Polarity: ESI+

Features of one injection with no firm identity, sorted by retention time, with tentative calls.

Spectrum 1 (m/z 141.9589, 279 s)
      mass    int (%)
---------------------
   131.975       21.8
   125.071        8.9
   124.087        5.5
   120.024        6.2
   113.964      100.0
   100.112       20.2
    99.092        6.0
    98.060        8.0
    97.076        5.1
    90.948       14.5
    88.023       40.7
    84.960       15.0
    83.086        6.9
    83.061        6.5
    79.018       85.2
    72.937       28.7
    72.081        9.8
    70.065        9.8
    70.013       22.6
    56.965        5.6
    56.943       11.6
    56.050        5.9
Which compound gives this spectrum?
Reads as iron adduct ion (FeC3H4NO2+). This scan alone may not settle the call.

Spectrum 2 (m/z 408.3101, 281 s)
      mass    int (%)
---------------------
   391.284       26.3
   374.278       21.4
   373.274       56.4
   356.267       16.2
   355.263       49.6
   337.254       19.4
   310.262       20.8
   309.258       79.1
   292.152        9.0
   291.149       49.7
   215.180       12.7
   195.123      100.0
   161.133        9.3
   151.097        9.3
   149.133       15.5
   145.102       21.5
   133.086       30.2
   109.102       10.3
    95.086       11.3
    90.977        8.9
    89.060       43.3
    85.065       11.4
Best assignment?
Best ion formula, uncertain: C24H42NO4+. Class: Steroids and steroid derivatives.
Chance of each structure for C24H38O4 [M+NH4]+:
- 0.10 12-Ketolithocholic acid, CC(CCC(=O)O)C1CCC2C3CCC4CC(O)CCC4(C)C3CC(=O)C12C
- 0.03 3a,7k-chenodeoxy-cholic-acid, CC(CCC(=O)O)C1CCC2C3C(=O)CC4CC(O)CCC4(C)C3CCC12C
- 0.87 other
Fragment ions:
- 391.284: C24H39O4+ (NH3 lost)
- 373.274: C24H37O3+ (H2O + NH3 lost)
- 355.263: C24H35O2+ (2 H2O + NH3 lost)
- 337.254: C24H33O+ (H9NO3 lost)
- 309.258: C23H33+ (CH9NO4 lost)
- 215.180: C16H23+
- 161.133: C12H17+
- 151.097: C6H15O4+
- 149.133: C11H17+
- 145.102: C11H13+
- 109.102: C8H13+
- 95.086: C7H11+
- 85.065: C5H9O+

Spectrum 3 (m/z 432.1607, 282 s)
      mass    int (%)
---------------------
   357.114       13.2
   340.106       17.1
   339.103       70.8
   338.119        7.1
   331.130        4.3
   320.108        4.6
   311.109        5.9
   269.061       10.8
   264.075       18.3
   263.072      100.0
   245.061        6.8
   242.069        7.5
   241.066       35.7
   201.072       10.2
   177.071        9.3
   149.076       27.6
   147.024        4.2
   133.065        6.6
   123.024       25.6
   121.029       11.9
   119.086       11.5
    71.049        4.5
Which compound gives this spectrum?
Best ion formula, uncertain: C26H23FNO4+.
Fragment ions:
- 357.114: C23H17O4+ (C3H6FN lost)
- 338.119: C20H17FNO3+ (C6H6O lost)
- 311.109: C19H16FO3+
- 201.072: C13H10FO+
- 177.071: C11H10FO+
- 149.076: C10H10F+
- 147.024: C9H4FO+
- 123.024: C7H4FO+
- 121.029: C7H5O2+
- 119.086: C9H11+
- 71.049: C4H7O+

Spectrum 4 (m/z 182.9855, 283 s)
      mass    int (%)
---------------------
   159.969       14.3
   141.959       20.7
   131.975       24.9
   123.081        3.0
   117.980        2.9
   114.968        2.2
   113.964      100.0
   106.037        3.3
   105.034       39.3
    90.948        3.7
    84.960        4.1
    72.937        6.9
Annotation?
Likely inorganic or metal-containing ion.

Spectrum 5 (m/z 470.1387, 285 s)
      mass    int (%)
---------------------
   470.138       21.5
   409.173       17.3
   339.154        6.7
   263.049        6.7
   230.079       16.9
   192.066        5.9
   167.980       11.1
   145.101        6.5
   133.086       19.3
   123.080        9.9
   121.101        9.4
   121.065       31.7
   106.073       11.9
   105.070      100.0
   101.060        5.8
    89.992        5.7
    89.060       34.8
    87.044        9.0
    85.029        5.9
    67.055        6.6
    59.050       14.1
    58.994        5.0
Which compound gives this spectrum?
Best ion formula, uncertain: C26H22FNNaO5+. Another ion of the same compound would help confirm this.
Fragment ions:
- 470.138: C26H22FNNaO5+ (precursor)
- 339.154: C25H20F+
- 263.049: C15H9FNaO2+
- 230.079: C11H13NNaO3+
- 145.101: C11H13+
- 123.080: C8H11O+
- 121.101: C9H13+
- 121.065: C8H9O+
- 105.070: C8H9+
- 101.060: C5H9O2+
- 87.044: C4H7O2+
- 85.029: C4H5O2+
- 67.055: C5H7+
- 59.050: C3H7O+

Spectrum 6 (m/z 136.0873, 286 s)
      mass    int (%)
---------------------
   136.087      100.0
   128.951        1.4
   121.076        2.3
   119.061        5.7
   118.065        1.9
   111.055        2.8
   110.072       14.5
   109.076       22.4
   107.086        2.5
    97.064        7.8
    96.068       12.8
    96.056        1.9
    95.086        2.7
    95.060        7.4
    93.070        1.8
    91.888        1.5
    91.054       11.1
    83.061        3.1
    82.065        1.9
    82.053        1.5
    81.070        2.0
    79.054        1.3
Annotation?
Best ion formula, uncertain: C7H10N3+.
Fragment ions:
- 136.087: C7H10N3+ (precursor)
- 119.061: C7H7N2+ (NH3 lost)
- 110.072: C5H8N3+ (C2H2 lost)
- 109.076: C6H9N2+ (HCN lost)
- 96.056: C4H6N3+ (C3H4 lost)
- 95.060: C5H7N2+ (C2H3N lost)
- 83.061: C4H7N2+ (C3H3N lost)
- 82.065: C5H8N+ (C2H2N2 lost)
- 81.070: C6H9+ (CHN3 lost)
- 79.054: C6H7+ (CH3N3 lost)

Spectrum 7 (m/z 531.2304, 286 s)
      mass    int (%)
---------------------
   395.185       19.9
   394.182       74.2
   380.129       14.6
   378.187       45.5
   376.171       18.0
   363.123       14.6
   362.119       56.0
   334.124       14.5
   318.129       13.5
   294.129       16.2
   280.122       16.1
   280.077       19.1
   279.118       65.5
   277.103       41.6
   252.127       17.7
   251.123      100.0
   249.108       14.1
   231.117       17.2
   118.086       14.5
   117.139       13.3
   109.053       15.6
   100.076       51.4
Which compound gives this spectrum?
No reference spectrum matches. Formula: undetermined. Fragments with one fitting formula: 118.086 C5H12NO2+, 117.139 C6H17N2+, 100.076 C5H10NO+.

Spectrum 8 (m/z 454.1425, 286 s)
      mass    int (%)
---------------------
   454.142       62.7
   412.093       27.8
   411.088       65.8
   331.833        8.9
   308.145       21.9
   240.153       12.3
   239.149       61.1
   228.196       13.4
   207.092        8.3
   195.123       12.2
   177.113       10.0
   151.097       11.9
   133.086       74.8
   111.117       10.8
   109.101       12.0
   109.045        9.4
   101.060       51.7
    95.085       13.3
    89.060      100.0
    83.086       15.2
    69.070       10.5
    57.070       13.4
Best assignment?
Best ion formula, uncertain: C26H22FNNaO4+. Another ion of the same compound would help confirm this.
Fragment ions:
- 454.142: C26H22FNNaO4+ (precursor)
- 411.088: C23H15FNNaO4+•
- 111.117: C8H15+
- 109.101: C8H13+
- 109.045: C7H6F+
- 101.060: C5H9O2+
- 95.085: C7H11+
- 83.086: C6H11+
- 69.070: C5H9+
- 57.070: C4H9+

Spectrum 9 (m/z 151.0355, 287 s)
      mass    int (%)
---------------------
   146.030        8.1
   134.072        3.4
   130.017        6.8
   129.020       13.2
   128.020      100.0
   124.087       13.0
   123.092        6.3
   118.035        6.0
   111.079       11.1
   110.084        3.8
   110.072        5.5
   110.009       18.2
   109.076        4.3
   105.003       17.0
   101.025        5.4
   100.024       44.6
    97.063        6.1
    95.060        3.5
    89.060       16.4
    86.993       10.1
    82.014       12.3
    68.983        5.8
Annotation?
Reads as magnesium adduct ion (MgC5H7N2O2+).

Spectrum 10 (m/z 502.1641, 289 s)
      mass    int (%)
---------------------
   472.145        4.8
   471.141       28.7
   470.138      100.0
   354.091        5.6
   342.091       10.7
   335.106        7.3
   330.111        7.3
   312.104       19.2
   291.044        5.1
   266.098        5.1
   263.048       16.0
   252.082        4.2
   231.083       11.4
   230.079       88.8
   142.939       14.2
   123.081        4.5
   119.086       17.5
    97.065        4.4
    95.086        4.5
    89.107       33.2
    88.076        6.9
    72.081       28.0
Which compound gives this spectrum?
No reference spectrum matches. Tentative formulas, best first: C18H29N3NaO12+ 0.27; C24H28N3O7S+ 0.21. Neutral losses: CH4O to 470.138. Fragments with one fitting formula: 119.086 C9H11+, 89.107 C4H13N2+, 88.076 C4H10NO+, 72.081 C4H10N+.

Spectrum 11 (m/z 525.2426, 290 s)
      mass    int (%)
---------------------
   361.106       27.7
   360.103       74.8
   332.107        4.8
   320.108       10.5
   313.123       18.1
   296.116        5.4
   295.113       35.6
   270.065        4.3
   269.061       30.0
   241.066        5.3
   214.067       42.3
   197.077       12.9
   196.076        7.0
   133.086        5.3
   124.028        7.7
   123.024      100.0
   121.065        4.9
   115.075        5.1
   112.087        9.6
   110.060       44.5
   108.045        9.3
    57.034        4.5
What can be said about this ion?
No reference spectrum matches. Formula: undetermined. Fragments with one fitting formula: 133.086 C6H13O3+, 115.075 C6H11O2+, 112.087 C5H10N3+, 110.060 C6H8NO+, 108.045 C6H6NO+.

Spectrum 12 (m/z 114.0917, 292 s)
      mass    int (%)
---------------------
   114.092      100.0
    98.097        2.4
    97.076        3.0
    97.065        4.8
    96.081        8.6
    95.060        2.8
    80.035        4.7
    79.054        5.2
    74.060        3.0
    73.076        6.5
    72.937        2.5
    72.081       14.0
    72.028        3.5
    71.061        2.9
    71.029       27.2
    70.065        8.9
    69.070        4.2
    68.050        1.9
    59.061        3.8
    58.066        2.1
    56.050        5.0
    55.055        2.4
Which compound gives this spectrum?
The ion is C6H12NO+.

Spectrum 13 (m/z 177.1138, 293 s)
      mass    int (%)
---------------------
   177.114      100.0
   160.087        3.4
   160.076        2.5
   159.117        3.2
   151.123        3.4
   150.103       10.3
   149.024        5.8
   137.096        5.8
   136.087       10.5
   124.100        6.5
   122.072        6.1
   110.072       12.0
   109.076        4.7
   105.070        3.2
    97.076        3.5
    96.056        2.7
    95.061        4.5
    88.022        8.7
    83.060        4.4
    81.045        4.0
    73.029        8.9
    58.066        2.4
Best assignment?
Best ion formula, uncertain: C9H13N4+.
Fragment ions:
- 177.114: C9H13N4+ (precursor)
- 160.087: C9H10N3+ (NH3 lost)
- 150.103: C8H12N3+ (HCN lost)
- 137.096: C7H11N3+•
- 136.087: C7H10N3+ (C2H3N lost)
- 122.072: C6H8N3+ (C3H5N lost)
- 110.072: C5H8N3+ (C4H5N lost)
- 109.076: C6H9N2+ (C3H4N2 lost)
- 97.076: C5H9N2+ (C4H4N2 lost)
- 96.056: C4H6N3+ (C5H7N lost)
- 95.061: C5H7N2+ (C4H6N2 lost)
- 83.060: C4H7N2+ (C5H6N2 lost)
- 81.045: C4H5N2+ (C5H8N2 lost)
- 58.066: C3H8N+

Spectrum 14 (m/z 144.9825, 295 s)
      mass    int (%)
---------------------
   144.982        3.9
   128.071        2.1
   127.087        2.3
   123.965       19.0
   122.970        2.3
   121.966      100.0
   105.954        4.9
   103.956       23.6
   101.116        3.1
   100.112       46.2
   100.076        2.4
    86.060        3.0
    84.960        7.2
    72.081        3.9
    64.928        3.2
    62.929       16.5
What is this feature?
Likely inorganic or metal-containing ion.

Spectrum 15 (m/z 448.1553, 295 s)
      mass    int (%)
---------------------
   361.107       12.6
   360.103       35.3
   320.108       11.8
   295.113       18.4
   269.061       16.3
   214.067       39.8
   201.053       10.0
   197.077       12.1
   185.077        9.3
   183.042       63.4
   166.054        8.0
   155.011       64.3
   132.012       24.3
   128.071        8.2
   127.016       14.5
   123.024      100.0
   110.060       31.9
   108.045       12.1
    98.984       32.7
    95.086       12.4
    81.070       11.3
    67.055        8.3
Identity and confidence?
Best ion formula, uncertain: C26H23FNO5+. This scan alone may not settle the call.
Fragment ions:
- 295.113: C19H16FO2+
- 214.067: C13H9FNO+
- 197.077: C14H10F+
- 185.077: C13H10F+
- 128.071: C6H10NO2+
- 123.024: C7H4FO+
- 110.060: C6H8NO+
- 108.045: C6H6NO+
- 95.086: C7H11+
- 81.070: C6H9+
- 67.055: C5H7+

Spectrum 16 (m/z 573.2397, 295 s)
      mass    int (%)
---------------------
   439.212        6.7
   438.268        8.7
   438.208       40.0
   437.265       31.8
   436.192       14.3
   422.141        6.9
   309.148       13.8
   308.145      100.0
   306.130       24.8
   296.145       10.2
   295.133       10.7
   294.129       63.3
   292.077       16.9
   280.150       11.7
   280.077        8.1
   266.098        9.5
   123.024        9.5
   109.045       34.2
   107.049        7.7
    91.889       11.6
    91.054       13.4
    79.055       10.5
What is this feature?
Ion C33H34FN2O6+, likely [M+H]+ of C33H33FN2O6; structure open.
Fragment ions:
- 437.265: C32H34F+
- 422.141: C24H21FNO5+
- 306.130: C20H17FNO+
- 296.145: C19H19FNO+
- 280.150: C19H19FN+
- 280.077: C17H11FNO2+
- 123.024: C7H4FO+
- 109.045: C7H6F+
- 107.049: C7H7O+
- 91.054: C7H7+

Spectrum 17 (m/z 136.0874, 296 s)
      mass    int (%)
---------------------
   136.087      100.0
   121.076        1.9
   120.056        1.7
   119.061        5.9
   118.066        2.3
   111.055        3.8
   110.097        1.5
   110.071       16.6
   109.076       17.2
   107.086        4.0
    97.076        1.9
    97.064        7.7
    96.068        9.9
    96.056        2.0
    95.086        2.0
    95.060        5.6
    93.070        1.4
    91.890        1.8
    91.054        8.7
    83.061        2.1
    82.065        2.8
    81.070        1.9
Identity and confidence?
Best ion formula, uncertain: C7H10N3+.
Fragment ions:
- 136.087: C7H10N3+ (precursor)
- 120.056: C6H6N3+ (CH4 lost)
- 119.061: C7H7N2+ (NH3 lost)
- 110.071: C5H8N3+ (C2H2 lost)
- 109.076: C6H9N2+ (HCN lost)
- 97.076: C5H9N2+ (C2HN lost)
- 96.056: C4H6N3+ (C3H4 lost)
- 95.060: C5H7N2+ (C2H3N lost)
- 83.061: C4H7N2+ (C3H3N lost)
- 82.065: C5H8N+ (C2H2N2 lost)
- 81.070: C6H9+ (CHN3 lost)

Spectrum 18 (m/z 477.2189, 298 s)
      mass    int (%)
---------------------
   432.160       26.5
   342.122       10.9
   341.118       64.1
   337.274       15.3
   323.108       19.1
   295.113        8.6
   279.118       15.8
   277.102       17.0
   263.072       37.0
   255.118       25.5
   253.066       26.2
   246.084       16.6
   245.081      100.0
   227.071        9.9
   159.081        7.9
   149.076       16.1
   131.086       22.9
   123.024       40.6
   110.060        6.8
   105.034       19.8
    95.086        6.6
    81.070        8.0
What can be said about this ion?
Best ion formula, uncertain: C19H33N4O10+. This spectrum alone may not be enough to confirm it.

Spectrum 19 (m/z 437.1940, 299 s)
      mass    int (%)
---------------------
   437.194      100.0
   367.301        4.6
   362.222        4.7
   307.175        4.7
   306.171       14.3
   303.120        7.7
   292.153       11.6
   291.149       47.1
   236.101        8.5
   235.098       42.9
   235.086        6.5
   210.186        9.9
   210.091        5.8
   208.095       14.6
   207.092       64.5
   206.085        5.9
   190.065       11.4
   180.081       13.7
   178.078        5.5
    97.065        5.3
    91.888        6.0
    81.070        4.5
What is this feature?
Best ion formula, uncertain: C24H30NaO6+. This scan alone may not settle the call.

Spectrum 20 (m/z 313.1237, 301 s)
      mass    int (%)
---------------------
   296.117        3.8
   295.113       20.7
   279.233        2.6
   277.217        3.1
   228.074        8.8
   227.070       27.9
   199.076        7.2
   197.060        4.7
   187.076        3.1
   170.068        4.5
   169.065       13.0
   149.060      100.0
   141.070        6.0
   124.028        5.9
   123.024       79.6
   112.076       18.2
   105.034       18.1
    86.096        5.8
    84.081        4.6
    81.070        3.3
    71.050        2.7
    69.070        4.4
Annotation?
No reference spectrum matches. Formula: undetermined. Neutral losses: H2O to 295.113. Fragments with one fitting formula: 141.070 C11H9+, 112.076 C6H10NO+, 86.096 C5H12N+.

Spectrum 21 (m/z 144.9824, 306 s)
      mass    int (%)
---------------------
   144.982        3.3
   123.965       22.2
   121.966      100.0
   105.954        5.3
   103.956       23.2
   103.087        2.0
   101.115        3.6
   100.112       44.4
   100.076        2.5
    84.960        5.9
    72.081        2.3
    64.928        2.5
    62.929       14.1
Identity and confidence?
Likely inorganic or metal-containing ion.

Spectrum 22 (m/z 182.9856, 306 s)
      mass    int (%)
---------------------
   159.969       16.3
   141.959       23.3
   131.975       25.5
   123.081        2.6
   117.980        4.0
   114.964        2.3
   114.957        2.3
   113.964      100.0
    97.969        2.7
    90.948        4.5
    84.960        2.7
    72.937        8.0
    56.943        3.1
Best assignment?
Likely inorganic or metal-containing ion.
